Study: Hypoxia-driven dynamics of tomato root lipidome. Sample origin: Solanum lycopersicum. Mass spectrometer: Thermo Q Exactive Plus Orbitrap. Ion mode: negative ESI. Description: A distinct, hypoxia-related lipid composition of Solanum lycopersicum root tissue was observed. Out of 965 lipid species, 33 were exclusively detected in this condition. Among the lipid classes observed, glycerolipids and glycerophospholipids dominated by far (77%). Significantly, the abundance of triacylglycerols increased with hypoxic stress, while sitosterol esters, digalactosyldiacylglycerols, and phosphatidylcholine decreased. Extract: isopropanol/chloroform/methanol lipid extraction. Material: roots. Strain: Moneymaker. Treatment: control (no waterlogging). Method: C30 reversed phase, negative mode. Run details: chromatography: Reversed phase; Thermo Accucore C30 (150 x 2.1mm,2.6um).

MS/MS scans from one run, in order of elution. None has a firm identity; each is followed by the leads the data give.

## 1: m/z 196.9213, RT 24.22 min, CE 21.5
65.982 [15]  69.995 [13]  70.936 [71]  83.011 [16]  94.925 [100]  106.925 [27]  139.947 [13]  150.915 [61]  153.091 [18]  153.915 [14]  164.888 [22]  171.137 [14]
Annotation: Likely inorganic or metal-containing ion. Estimated probability 0.80.

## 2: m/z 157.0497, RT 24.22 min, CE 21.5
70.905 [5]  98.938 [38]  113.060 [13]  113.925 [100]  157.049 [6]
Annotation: Likely inorganic or metal-containing ion. Estimated probability 0.80. The spectrum may be mixed.

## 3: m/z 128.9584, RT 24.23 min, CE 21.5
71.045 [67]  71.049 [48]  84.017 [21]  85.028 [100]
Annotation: Likely inorganic or metal-containing ion. This scan alone may not settle the call. Estimated probability 0.78. The spectrum may be mixed.

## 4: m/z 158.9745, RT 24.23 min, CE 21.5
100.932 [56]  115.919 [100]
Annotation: Likely inorganic or metal-containing ion. Estimated probability 0.80.

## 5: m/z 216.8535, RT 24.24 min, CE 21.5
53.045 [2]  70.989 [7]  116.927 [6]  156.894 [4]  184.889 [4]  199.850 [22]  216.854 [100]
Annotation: Likely inorganic or metal-containing ion. Estimated probability 0.80.

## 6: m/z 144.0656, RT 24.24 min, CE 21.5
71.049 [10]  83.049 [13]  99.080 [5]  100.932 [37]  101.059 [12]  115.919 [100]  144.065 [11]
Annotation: Likely inorganic or metal-containing ion. Estimated probability 0.80.

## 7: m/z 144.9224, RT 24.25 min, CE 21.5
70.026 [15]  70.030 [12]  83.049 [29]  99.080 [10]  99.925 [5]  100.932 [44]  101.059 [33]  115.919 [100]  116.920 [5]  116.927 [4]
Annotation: Likely inorganic or metal-containing ion. Estimated probability 0.80.

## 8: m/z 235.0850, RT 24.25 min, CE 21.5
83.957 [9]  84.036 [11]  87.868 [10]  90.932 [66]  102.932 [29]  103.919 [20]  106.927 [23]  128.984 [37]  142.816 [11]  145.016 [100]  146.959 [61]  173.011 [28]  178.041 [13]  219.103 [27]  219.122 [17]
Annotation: Likely inorganic or metal-containing ion. This scan alone may not settle the call. Estimated probability 0.78.
